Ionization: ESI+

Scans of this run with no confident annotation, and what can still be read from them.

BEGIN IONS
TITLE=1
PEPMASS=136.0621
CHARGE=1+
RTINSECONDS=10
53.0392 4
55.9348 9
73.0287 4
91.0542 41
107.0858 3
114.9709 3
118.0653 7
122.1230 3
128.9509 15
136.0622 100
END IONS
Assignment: Best ion formula, uncertain: C5H6N5+.

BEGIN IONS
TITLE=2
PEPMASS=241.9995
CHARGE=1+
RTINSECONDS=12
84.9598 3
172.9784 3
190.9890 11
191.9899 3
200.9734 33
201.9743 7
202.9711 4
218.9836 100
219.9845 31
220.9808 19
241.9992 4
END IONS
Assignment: Reads as inorganic or metal-containing ion. (p = 0.80)

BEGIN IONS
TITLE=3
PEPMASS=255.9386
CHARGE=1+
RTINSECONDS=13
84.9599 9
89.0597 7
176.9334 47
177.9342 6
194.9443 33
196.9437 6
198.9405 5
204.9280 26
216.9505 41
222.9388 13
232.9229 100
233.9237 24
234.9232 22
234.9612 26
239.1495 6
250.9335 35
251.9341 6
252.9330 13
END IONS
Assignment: Reads as inorganic or metal-containing ion. (p = 0.80)

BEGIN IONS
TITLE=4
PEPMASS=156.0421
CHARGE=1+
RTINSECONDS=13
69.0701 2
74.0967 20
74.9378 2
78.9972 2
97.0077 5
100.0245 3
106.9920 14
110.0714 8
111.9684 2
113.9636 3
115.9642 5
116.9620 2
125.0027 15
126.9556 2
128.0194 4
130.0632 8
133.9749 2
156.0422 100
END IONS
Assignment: Best ion formula, uncertain: C3H11NO4P+. The call may need more than this one scan.

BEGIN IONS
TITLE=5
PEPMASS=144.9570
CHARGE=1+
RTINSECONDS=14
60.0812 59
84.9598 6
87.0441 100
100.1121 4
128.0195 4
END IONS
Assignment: Reads as inorganic or metal-containing ion. A better scan would help confirm this. (p = 0.78)

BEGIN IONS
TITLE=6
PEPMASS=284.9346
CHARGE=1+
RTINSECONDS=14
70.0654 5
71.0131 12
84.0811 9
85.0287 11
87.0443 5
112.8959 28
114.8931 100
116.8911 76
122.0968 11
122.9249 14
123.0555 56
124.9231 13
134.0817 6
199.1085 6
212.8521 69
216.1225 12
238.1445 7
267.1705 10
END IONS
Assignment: Reads as inorganic or metal-containing ion. (p = 0.80)

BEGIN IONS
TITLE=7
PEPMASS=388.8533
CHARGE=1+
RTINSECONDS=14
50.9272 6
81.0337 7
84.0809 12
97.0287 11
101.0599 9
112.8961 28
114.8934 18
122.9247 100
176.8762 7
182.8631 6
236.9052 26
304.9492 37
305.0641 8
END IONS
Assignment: Reads as inorganic or metal-containing ion. (p = 0.65)

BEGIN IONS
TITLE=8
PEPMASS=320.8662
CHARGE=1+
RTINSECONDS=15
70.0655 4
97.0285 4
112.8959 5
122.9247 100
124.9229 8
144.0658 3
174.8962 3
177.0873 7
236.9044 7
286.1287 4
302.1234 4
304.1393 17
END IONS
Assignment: Reads as inorganic or metal-containing ion. A better scan would help confirm this. (p = 0.78)

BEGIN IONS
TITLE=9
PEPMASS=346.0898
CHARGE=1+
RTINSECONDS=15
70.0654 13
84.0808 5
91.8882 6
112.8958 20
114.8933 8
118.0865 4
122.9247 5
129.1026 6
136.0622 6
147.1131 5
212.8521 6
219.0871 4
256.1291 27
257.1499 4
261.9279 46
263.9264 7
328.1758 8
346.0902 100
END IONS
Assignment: Fragments with one fitting formula: 147.1131 C6H15N2O2+, 136.0622 C5H6N5+, 129.1026 C6H13N2O+, 118.0865 C5H12NO2+, 84.0808 C5H10N+, 70.0654 C4H8N+. No confident formula. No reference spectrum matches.

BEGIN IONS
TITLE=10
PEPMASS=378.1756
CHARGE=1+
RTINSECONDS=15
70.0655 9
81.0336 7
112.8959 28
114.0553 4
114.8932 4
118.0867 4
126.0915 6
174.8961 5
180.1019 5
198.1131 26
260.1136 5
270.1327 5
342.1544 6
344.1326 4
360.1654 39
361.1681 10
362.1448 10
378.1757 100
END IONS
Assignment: Best ion formula, uncertain: C16H28NO9+. (p = 0.81).
Assigned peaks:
  70.0655: C4H8N+
  81.0336: C5H5O+
  114.0553: C5H8NO2+
  118.0867: C5H12NO2+
  126.0915: C7H12NO+
  180.1019: C10H14NO2+
  198.1131: C10H16NO3+
  260.1136: C11H18NO6+
  342.1544: C16H24NO7+ loss of 2 H2O
  360.1654: C16H26NO8+ loss of H2O
  362.1448: C15H24NO9+ loss of CH4
  378.1757: C16H28NO9+ precursor

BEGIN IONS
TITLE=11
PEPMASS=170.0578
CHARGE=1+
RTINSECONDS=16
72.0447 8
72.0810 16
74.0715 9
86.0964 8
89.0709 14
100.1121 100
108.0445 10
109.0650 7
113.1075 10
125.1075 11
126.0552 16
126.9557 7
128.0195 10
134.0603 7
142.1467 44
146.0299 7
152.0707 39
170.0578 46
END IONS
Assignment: Losses from the precursor: H3PO4 to 72.0810. Fragments with one fitting formula: 126.0552 C6H8NO2+, 109.0650 C7H9O+, 108.0445 C6H6NO+, 89.0709 C3H9N2O+, 86.0964 C5H12N+, 74.0715 C2H8N3+, 72.0810 C4H10N+, 72.0447 C3H6NO+. No confident formula. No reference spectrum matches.

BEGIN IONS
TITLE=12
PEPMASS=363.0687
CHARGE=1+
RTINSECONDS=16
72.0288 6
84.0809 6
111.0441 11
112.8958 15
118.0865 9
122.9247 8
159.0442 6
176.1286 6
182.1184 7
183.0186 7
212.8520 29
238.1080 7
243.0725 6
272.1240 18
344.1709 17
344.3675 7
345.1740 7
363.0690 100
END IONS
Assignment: Fragments with one fitting formula: 118.0865 C5H12NO2+, 111.0441 C6H7O2+, 84.0809 C5H10N+. No confident formula. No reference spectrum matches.

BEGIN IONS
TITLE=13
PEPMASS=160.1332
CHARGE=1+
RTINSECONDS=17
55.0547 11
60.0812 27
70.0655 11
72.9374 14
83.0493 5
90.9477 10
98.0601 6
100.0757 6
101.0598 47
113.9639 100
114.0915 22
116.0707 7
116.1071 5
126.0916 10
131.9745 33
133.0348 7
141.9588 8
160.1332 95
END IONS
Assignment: Ion formula C8H18NO2+; adduct and structure open.

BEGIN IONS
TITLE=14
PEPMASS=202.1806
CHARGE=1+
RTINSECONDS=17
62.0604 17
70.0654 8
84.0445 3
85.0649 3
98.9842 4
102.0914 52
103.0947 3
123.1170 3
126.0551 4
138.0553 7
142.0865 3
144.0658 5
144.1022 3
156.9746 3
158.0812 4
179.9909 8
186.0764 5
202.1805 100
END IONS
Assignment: C11H24NO2+; most likely C11H23NO2 as [M+H]+. No structure assigned. (p = 0.75).
Structure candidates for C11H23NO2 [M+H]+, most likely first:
  0.14 4-Hydroxy-1-(2-hydroxyethyl)-2,2,6,6-tetramethylpiperidine, CC1(C)CC(O)CC(C)(C)N1CCO
  0.86 something else
Assigned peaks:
  62.0604: C2H8NO+
  70.0654: C4H8N+
  84.0445: C4H6NO+
  85.0649: C5H9O+
  102.0914: C5H12NO+
  123.1170: C9H15+ loss of C2H9NO2
  144.1022: C7H14NO2+ loss of C4H10
  202.1805: C11H24NO2+ precursor

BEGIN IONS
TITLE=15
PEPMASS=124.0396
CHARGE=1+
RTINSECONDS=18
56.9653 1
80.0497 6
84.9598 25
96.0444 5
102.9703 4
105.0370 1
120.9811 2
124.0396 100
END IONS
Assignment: [M+H]+ of C6H5NO2, probably nicotinic acid, O=C(O)c1cccnc1.

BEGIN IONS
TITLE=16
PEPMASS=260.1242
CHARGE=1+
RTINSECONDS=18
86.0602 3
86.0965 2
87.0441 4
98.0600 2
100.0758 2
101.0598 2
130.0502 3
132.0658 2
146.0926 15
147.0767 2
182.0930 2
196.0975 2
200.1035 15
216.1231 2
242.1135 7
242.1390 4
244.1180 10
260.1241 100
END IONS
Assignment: Best ion formula, uncertain: C10H18N3O5+. (p = 0.59).
Assigned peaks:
  86.0602: C4H8NO+
  86.0965: C5H12N+
  87.0441: C4H7O2+
  98.0600: C5H8NO+
  100.0758: C5H10NO+
  101.0598: C5H9O2+
  130.0502: C5H8NO3+
  132.0658: C5H10NO3+
  146.0926: C5H12N3O2+
  147.0767: C5H11N2O3+
  182.0930: C8H12N3O2+ loss of C2H6O3
  200.1035: C8H14N3O3+ loss of C2H4O2
  242.1135: C10H16N3O4+ loss of H2O
  260.1241: C10H18N3O5+ precursor

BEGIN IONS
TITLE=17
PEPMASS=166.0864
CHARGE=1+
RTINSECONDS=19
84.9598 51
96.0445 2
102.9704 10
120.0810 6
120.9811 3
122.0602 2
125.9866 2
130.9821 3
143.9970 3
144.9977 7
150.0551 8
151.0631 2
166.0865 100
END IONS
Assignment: Ion formula C9H12NO2+; adduct and structure open.

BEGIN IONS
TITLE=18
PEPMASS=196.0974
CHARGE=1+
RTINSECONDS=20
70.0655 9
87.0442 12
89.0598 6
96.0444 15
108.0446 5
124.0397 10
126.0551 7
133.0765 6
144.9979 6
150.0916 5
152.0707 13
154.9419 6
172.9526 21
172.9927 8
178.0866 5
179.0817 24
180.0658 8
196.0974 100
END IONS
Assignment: Best ion formula, uncertain: C10H14NO3+. A better scan would help confirm this. (p = 0.89).
Assigned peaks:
  70.0655: C4H8N+
  87.0442: C4H7O2+
  89.0598: C4H9O2+
  96.0444: C5H6NO+
  108.0446: C6H6NO+ loss of C4H8O2
  124.0397: C6H6NO2+ loss of C4H8O
  126.0551: C6H8NO2+ loss of C4H6O
  150.0916: C9H12NO+ loss of CH2O2
  152.0707: C8H10NO2+ loss of C2H4O
  178.0866: C10H12NO2+ loss of H2O
  180.0658: C9H10NO3+ loss of CH4
  196.0974: C10H14NO3+ precursor

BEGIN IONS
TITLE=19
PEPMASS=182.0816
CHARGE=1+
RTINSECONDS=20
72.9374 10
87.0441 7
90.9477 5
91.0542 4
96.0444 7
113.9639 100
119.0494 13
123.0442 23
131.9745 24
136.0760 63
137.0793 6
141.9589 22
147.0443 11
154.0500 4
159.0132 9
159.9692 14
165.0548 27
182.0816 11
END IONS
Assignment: Ion formula C9H12NO3+; adduct and structure open. Some main peaks are unassigned, so the spectrum may be mixed.

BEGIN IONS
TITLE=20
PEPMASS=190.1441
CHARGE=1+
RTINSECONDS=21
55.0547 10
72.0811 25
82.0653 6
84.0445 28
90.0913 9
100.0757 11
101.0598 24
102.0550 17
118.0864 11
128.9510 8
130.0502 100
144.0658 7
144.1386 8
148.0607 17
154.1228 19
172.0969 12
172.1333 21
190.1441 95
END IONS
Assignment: C9H20NO3+; most likely C9H19NO3 as [M+H]+. No structure assigned. (p = 0.87).
Assigned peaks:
  55.0547: C4H7+
  72.0811: C4H10N+
  82.0653: C5H8N+
  84.0445: C4H6NO+
  90.0913: C4H12NO+
  100.0757: C5H10NO+ loss of C4H10O2
  101.0598: C5H9O2+ loss of C4H11NO
  102.0550: C4H8NO2+ loss of C5H12O
  118.0864: C5H12NO2+ loss of C4H8O
  144.1386: C8H18NO+ loss of CH2O2
  154.1228: C9H16NO+ loss of 2 H2O
  172.1333: C9H18NO2+ loss of H2O
  190.1441: C9H20NO3+ precursor

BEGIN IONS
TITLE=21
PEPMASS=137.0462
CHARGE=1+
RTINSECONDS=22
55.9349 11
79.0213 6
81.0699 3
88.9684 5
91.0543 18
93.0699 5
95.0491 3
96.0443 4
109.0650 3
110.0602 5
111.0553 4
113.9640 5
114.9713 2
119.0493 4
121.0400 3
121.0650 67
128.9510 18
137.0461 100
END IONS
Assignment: Best ion formula, uncertain: C5H5N4O+.

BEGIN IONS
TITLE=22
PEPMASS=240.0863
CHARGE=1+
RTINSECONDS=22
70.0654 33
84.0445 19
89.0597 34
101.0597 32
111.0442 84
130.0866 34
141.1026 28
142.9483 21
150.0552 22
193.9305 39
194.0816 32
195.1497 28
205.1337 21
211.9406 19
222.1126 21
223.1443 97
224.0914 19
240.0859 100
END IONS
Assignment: Ion formula C11H14NO5+; adduct and structure open. A better scan would help confirm this.

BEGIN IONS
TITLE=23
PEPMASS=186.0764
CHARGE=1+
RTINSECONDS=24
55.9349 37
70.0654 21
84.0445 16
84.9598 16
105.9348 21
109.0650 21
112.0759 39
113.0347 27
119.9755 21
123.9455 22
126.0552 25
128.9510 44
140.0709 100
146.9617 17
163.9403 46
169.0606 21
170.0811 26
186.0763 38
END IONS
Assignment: Ion formula C8H12NO4+; adduct and structure open. A better scan would help confirm this.

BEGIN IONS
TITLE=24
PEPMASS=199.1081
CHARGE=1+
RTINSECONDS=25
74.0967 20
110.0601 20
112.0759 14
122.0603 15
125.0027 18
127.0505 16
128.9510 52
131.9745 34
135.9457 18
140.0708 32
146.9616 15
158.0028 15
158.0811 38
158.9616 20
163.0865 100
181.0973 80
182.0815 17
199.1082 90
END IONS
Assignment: Best ion formula, uncertain: C9H15N2O3+. (p = 0.77).
Assigned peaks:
  74.0967: C4H12N+
  110.0601: C6H8NO+ loss of C3H7NO2
  112.0759: C6H10NO+ loss of C3H5NO2
  122.0603: C7H8NO+ loss of C2H7NO2
  127.0505: C5H7N2O2+ loss of C4H8O
  140.0708: C7H10NO2+ loss of C2H5NO
  158.0811: C7H12NO3+ loss of C2H3N
  163.0865: C9H11N2O+ loss of 2 H2O
  181.0973: C9H13N2O2+ loss of H2O
  182.0815: C9H12NO3+ loss of NH3
  199.1082: C9H15N2O3+ precursor

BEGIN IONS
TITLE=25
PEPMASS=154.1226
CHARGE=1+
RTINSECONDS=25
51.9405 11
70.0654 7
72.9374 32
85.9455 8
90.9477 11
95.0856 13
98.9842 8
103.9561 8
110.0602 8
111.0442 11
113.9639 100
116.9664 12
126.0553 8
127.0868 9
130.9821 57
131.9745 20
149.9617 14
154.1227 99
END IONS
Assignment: Reads as inorganic or metal-containing ion. (p = 0.80)
